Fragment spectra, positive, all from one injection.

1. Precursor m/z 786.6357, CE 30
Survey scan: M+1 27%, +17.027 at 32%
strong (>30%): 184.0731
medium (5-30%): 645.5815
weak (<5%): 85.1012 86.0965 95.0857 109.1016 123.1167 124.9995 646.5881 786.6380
Ion formula probably C45H89NO7P+. Confidence 0.81. Retention time: 16.8 min.
Peak assignments: 786.6380 C45H89NO7P+ precursor; 645.5815 C42H77O4+ loss of C3H12NO3P; 184.0731 C5H15NO4P+

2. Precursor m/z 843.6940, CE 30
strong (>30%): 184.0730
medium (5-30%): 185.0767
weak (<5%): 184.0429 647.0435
Tentatively the lipid PC O-40:3 (C48H92NO7P, [M+NH4]+). Confidence 0.65. The spectrum may be mixed. Retention time: 16.7 min.
Peak assignments: 184.0730 C5H15NO4P+

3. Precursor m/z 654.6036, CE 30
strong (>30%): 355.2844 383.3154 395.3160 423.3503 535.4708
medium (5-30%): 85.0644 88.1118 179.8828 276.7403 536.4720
Small ions: 88.1118 C5H14N+, 85.0644 C5H9O+. The spectrum may be mixed. Retention time: 17.5 min.

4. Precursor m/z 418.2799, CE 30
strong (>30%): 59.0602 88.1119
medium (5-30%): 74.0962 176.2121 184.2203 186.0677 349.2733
Small ions: 88.1119 C5H14N+, 74.0962 C4H12N+, 59.0602 C2H7N2+. The spectrum may be mixed. Retention time: 17.5 min.

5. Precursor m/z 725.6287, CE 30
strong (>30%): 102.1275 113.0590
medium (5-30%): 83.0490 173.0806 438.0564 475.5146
Small ions: 173.0806 C8H13O4+, 113.0590 C6H9O2+, 102.1275 C6H16N+, 83.0490 C5H7O+. The spectrum may be mixed. Retention time: 17.2 min.

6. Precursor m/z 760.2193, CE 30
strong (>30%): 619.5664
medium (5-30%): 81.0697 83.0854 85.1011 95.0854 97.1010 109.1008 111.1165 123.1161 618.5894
Small ions: 123.1161 C9H15+, 111.1165 C8H15+, 109.1008 C8H13+, 97.1010 C7H13+, 95.0854 C7H11+, 85.1011 C6H13+, 83.0854 C6H11+, 81.0697 C6H9+. The spectrum may be mixed. Retention time: 16.7 min.

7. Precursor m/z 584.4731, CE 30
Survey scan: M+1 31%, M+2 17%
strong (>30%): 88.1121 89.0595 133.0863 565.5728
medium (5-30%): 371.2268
Ion formula probably C30H66NO9+. Confidence 0.72. Retention time: 17.1 min.
Peak assignments: 371.2268 C16H35O9+; 133.0863 C6H13O3+; 89.0595 C4H9O2+

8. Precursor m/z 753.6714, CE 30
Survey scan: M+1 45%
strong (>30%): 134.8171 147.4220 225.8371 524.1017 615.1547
Ion formula probably C45H89N2O6+. Another ion of the same compound would help confirm this. Some main peaks are unassigned, so the spectrum may be mixed. Retention time: 17.3 min.

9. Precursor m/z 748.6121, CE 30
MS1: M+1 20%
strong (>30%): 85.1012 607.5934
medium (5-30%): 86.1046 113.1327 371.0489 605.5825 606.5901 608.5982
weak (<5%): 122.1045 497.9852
Ion formula probably C42H85NO7P+. What was isolated is the M+2 isotope of that ion. Confidence 0.78. Retention time: 17.4 min.

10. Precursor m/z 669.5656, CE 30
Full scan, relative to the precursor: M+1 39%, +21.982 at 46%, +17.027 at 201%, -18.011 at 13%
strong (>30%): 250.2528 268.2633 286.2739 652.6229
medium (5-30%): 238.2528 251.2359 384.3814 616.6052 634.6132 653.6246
Ion formula probably C40H77O7+. Another ion of the same compound would help confirm this. Some main peaks are unassigned, so the spectrum may be mixed. Retention time: 17.7 min.

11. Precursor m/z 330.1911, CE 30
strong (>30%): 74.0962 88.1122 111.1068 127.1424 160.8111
Composition C16H28NO6+; not identified further. A better scan would help confirm this. Some main peaks are unassigned, so the spectrum may be mixed. The spectrum may be mixed. Retention time: 17.6 min.

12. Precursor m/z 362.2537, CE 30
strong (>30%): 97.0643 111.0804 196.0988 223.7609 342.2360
Ion formula probably C18H36NO6+. A better scan would help confirm this. The spectrum may be mixed. Retention time: 17.0 min.

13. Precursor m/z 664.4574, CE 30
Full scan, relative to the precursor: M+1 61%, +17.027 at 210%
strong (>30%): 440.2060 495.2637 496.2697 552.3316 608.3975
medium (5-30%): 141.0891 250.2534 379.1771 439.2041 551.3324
Ion formula probably C42H64O4P+. What was isolated is the M+1 isotope of that ion. Retention time: 16.9 min.

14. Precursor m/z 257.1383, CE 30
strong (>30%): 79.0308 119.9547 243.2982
Ion formula probably C13H21O5+. Another ion of the same compound would help confirm this. The spectrum may be mixed. Retention time: 16.9 min.

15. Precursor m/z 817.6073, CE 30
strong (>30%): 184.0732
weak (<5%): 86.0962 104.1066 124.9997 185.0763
Ion formula probably C44H86N2O9P+. Another ion of the same compound would help confirm this. Confidence 0.69. The spectrum may be mixed. Retention time: 16.7 min.
Peak assignments: 184.0732 C5H15NO4P+

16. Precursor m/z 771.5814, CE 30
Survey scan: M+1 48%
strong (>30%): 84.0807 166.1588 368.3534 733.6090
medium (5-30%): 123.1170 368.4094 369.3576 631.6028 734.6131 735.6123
Small ions: 166.1588 C11H20N+, 123.1170 C9H15+, 84.0807 C5H10N+. Retention time: 17.6 min.

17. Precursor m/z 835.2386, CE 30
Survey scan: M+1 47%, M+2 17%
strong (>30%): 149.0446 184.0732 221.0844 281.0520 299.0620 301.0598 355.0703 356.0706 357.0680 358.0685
Small ions: 149.0446 C5H9O5+. Retention time: 17.6 min.

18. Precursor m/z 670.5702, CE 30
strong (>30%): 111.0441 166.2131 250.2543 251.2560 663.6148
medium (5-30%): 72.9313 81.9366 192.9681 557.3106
Composition C40H77O7+; not identified further. What was isolated is the M+1 isotope of that ion. The spectrum may be mixed. Retention time: 17.3 min.

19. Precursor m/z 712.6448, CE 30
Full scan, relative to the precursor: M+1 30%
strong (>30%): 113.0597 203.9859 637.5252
Ion formula probably C43H86NO6+. Retention time: 17.4 min.

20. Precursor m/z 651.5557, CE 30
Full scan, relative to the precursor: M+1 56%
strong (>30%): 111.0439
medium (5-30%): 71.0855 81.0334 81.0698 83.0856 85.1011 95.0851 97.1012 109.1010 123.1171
Likely formula C40H74O6 ([M+H]+, ion C40H75O6+). Confidence 0.87. Retention time: 17.3 min.
Ranked candidates for C40H74O6 [M+H]+: CCCCCCCCCCCCCCCCCC(=O)OC1COC2C(OC(=O)CCCCCCCCCCCCCCC)COC12 46%; something else 54%
Peak assignments: 123.1171 C9H15+; 111.0439 C6H7O2+; 109.1010 C8H13+; 97.1012 C7H13+; 95.0851 C7H11+; 85.1011 C6H13+; 83.0856 C6H11+; 81.0698 C6H9+; 81.0334 C5H5O+; 71.0855 C5H11+

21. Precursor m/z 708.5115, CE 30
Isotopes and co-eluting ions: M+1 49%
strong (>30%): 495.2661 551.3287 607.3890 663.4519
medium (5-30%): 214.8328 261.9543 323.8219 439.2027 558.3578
Candidate ion formulas, none certain: C44H71NO4P+ 0.39. Precursor loses C2H7N to 663.4519. Retention time: 17.5 min.

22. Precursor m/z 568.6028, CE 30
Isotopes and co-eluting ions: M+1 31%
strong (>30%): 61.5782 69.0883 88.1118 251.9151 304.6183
Ion formula probably C37H78NO2+. Some main peaks are unassigned, so the spectrum may be mixed. Retention time: 17.1 min.

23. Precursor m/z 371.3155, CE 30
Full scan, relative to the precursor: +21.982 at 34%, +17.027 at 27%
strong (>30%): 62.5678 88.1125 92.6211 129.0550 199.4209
Composition C22H43O4+; not identified further. A better scan would help confirm this. Some main peaks are unassigned, so the spectrum may be mixed. Retention time: 16.9 min.

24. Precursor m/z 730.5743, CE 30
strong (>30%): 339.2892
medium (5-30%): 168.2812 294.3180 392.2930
Composition C41H81NO7P+; not identified further. Class: Glycerophospholipids. Confidence 1.00. The spectrum may be mixed. Retention time: 17.2 min.
Peak assignments: 392.2930 C27H38NO+; 339.2892 C21H39O3+

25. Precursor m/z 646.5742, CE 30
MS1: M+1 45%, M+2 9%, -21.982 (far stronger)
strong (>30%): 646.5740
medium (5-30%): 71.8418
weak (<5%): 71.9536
Composition C39H77NNaO4+; not identified further. Another ion of the same compound would help confirm this. Retention time: 17.3 min.

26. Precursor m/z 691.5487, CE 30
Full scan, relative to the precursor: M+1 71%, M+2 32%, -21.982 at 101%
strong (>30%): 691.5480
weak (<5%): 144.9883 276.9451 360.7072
Composition C40H76NaO7+; not identified further. Another ion of the same compound would help confirm this. Retention time: 17.2 min.

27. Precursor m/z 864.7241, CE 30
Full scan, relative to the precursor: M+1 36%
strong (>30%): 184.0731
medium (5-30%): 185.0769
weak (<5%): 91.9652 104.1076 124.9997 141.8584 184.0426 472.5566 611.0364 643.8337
Composition C48H100N2O8P+; not identified further. What was isolated is the M+1 isotope of that ion. Confidence 0.95. Retention time: 17.7 min.

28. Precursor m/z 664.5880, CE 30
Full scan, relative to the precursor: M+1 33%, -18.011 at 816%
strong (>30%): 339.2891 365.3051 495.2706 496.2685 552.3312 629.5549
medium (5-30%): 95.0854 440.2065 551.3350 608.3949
Composition C41H78NO5+; not identified further. Some main peaks are unassigned, so the spectrum may be mixed. Retention time: 17.2 min.

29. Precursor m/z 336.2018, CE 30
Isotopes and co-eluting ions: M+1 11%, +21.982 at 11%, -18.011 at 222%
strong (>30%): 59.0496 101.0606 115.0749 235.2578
Ion formula probably C15H30NO7+. Another ion of the same compound would help confirm this. Retention time: 17.1 min.

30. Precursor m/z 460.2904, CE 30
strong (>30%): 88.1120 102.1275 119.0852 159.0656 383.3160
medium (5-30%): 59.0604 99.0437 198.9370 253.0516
Small ions: 119.0852 C9H11+, 102.1275 C6H16N+, 99.0437 C5H7O2+, 88.1120 C5H14N+, 59.0604 C2H7N2+. The spectrum may be mixed. Retention time: 17.1 min.

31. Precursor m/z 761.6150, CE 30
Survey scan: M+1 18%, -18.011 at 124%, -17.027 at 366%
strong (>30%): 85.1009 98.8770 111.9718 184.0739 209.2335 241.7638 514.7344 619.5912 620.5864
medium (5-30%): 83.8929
Ion formula probably C42H86N2O7P+. Retention time: 17.0 min.
Peak assignments: 184.0739 C5H15NO4P+; 85.1009 C6H13+

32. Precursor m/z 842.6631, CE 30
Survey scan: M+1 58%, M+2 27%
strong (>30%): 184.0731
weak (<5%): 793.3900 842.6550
Likely formula C48H92NO8P ([M+H]+, ion C48H93NO8P+). Class: Glycerophospholipids. A better scan would help confirm this. Confidence 0.87. Retention time: 17.0 min.
Peak assignments: 842.6550 C48H93NO8P+ precursor; 184.0731 C5H15NO4P+

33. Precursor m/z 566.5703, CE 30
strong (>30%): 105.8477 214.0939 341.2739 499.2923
Composition C36H73N2O2+; not identified further. What was isolated is the M+1 isotope of that ion. Retention time: 16.8 min.

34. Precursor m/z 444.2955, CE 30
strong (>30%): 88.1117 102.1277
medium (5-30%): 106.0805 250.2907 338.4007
Candidate ion formulas, none certain: C23H42NO7+ 0.65. Small ions: 102.1277 C6H16N+, 88.1117 C5H14N+. The spectrum may be mixed. Retention time: 17.1 min.

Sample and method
Acquired on: Thermo Orbitrap ID-X Tribrid
Sample: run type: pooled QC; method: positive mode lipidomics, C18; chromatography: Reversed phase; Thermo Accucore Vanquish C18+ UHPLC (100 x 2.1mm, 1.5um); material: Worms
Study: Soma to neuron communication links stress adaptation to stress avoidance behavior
